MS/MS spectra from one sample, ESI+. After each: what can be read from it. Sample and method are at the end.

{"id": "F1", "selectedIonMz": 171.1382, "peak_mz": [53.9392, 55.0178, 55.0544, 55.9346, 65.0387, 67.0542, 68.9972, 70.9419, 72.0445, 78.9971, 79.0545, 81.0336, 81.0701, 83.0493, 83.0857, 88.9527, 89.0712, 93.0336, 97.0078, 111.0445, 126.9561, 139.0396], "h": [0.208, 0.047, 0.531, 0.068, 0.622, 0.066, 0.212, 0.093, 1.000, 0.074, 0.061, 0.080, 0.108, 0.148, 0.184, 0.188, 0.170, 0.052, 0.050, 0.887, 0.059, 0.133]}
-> Composition C10H19O2+; not identified further. Much of the strong signal is not assigned to this ion. Retention time: 2.1 min.

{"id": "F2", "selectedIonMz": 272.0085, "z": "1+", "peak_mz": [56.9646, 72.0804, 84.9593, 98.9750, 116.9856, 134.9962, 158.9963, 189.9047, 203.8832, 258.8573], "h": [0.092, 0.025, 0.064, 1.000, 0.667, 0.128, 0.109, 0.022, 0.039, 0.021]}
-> Likely inorganic or metal-containing ion. Retention time: 2.2 min.

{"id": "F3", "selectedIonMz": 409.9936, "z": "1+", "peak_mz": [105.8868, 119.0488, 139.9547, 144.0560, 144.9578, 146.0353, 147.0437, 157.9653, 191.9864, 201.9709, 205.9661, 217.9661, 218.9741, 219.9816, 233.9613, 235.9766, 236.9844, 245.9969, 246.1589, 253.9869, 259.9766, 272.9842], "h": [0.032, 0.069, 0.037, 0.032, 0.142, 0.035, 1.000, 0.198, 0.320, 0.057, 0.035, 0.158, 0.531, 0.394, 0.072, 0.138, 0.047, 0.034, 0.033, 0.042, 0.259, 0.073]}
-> Likely inorganic or metal-containing ion. Retention time: 2.1 min.

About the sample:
Organism or sample type: Piper fimbriulatum
Study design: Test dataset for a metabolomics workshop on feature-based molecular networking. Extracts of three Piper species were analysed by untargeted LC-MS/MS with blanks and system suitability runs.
Method: Orbitrap ID-X, LC-MS/MS
Project: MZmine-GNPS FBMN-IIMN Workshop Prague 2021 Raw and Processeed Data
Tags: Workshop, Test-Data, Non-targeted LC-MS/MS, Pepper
